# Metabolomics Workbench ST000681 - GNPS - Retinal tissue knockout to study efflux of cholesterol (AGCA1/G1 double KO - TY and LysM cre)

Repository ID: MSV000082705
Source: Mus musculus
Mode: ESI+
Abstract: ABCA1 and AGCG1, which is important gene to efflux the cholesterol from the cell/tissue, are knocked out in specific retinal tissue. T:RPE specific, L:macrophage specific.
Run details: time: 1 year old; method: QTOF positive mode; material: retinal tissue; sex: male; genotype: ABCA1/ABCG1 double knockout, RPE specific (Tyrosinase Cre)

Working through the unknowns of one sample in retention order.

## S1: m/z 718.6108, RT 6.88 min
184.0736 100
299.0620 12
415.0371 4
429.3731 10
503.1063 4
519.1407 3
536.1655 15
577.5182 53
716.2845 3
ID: Ranked ion formulas (unconfirmed): C41H85NO6P+ (score 0.28, explains 69%).

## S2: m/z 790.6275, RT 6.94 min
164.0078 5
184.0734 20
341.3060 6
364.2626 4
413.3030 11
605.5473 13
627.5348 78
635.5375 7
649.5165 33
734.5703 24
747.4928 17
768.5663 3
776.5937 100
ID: Best ion formula, uncertain: C44H89NO8P+.
Annotated peaks: m/z 184.0734 C5H15NO4P+; m/z 341.3060 C21H41O3+; m/z 605.5473 C39H73O4+; m/z 627.5348 C41H71O4+; m/z 635.5375 C36H76O6P+; m/z 649.5165 C36H74O7P+; m/z 734.5703 C40H81NO8P+ loss of C4H8

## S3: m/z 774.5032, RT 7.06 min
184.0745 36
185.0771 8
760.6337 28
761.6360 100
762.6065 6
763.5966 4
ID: Best ion formula, uncertain: C44H73NO8P+. Some main peaks are unassigned, so the spectrum may be mixed.

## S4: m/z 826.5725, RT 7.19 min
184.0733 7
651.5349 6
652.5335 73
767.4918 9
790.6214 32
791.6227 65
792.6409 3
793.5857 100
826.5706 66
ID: Best ion formula, uncertain: C44H86KNO8P+. This ion alone may not settle the call.

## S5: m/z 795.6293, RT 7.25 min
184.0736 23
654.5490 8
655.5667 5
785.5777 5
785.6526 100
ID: Best ion formula, uncertain: C44H89N2NaO6P+. This ion alone may not settle the call. Some main peaks are unassigned, so the spectrum may be mixed.

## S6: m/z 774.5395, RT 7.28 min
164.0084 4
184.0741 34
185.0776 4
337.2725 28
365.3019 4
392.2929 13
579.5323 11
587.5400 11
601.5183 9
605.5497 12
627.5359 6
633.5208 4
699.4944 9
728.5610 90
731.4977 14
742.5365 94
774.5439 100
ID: Composition C43H78NNaO7P+; not identified further. This ion alone may not settle the call.

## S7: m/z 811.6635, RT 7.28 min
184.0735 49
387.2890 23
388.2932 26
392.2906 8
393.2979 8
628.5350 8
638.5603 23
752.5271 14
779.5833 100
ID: Composition C47H92N2O6P+; not identified further. This scan alone may not settle the call.

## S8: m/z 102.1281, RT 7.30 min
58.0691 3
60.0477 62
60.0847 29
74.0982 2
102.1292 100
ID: Best ion formula, uncertain: C6H16N+.

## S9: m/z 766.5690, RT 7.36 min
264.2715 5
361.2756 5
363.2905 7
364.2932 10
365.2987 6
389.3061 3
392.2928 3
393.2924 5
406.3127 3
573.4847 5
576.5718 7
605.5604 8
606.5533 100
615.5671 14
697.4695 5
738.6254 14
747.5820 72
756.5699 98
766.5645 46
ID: Best ion formula, uncertain: C44H81NO7P+. This scan alone may not settle the call. Some main peaks are unassigned, so the spectrum may be mixed.

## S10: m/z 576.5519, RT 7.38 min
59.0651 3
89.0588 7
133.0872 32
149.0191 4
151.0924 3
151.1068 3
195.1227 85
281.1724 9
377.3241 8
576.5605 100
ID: Likely formula C34H70O5 ([M+NH4]+, ion C34H74NO5+).
Ranked candidates for C34H70O5 [M+NH4]+: CCCCCCCCCCCCCCCCCCCCCCCCCCOCCOCCOCCOCCO (in silico), p=0.17; CCCCCCCCCCCCCOCCOCCOCCOCCOCCCCCCCCCCCCC, p=0.07; something else, p=0.76
Annotated peaks: m/z 195.1227 C8H19O5+; m/z 377.3241 C21H45O5+; m/z 576.5605 C34H74NO5+ precursor

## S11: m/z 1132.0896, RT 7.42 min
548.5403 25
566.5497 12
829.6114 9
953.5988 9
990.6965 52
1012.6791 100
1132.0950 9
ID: Composition C72H143N2O6+; not identified further. This ion alone may not settle the call. Some main peaks are unassigned, so the spectrum may be mixed.

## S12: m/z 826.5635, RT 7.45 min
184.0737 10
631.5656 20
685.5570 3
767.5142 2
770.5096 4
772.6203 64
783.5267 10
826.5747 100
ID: Best ion formula, uncertain: C47H82NNaO7P+. This ion alone may not settle the call.

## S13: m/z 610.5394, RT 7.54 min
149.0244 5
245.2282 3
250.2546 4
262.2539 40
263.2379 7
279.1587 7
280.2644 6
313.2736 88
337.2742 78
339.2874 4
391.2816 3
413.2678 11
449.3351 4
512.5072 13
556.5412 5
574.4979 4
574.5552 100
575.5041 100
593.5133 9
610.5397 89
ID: Composition C37H72NO5+; not identified further. Class: Glycerolipids.
Annotated peaks: m/z 149.0244 C8H5O3+; m/z 262.2539 C18H32N+; m/z 263.2379 C18H31O+; m/z 279.1587 C16H23O4+; m/z 280.2644 C18H34NO+; m/z 313.2736 C19H37O3+; m/z 337.2742 C21H37O3+; m/z 512.5072 C32H66NO3+ loss of C5H6O2; m/z 575.5041 C37H67O4+ loss of H2O + NH3; m/z 593.5133 C37H69O5+ loss of NH3; m/z 610.5397 C37H72NO5+ precursor

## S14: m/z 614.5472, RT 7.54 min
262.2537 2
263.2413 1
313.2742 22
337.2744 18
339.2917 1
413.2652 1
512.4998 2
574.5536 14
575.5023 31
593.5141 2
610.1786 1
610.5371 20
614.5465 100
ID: Composition C38H73NNaO3+; not identified further. This scan alone may not settle the call.
Annotated peaks: m/z 262.2537 C18H32N+; m/z 313.2742 C19H37O3+; m/z 339.2917 C21H39O3+; m/z 614.5465 C38H73NNaO3+ precursor

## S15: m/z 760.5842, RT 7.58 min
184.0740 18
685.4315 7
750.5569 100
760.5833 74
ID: Best ion formula, uncertain: C42H83NO8P+. Some main peaks are unassigned, so the spectrum may be mixed.

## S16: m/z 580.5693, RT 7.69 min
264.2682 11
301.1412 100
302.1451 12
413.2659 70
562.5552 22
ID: Best ion formula, uncertain: C37H74NO3+. This scan alone may not settle the call. Some main peaks are unassigned, so the spectrum may be mixed.

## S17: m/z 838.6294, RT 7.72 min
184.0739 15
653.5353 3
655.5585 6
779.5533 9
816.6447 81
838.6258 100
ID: Best ion formula, uncertain: C46H90NNaO8P+.

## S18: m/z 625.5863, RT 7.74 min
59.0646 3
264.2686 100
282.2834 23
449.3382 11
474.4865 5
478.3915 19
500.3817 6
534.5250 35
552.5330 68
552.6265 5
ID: Probably Cer 38:2;O3, C38H73NO4, as [M+NH4]+.
Annotated peaks: m/z 264.2686 C18H34N+; m/z 534.5250 C35H68NO2+ loss of C3H9NO2; m/z 552.5330 C35H70NO3+ loss of C3H7NO

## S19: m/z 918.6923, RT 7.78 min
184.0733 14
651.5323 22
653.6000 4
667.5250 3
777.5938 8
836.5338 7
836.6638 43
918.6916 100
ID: Best ion formula, uncertain: C54H97NO8P+.
Annotated peaks: m/z 184.0733 C5H15NO4P+; m/z 653.6000 C41H82O3P+; m/z 836.6638 C53H91NO4P+ loss of CH6O4; m/z 918.6916 C54H97NO8P+ precursor

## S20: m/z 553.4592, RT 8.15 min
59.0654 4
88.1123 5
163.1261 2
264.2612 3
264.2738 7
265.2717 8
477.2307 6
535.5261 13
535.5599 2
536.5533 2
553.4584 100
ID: Composition C35H62NaO3+; not identified further. This ion alone may not settle the call.

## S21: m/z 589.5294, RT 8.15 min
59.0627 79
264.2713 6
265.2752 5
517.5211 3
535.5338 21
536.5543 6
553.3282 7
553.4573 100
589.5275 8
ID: Composition C37H69N2O3+; not identified further. This ion alone may not settle the call. Some main peaks are unassigned, so the spectrum may be mixed.

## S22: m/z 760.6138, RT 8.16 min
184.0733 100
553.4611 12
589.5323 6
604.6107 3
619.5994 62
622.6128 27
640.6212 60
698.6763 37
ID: Best ion formula, uncertain: C43H87NO7P+. This scan alone may not settle the call.
Annotated peaks: m/z 184.0733 C5H15NO4P+; m/z 553.4611 C30H66O6P+; m/z 589.5323 C35H74O4P+; m/z 622.6128 C40H80NO3+
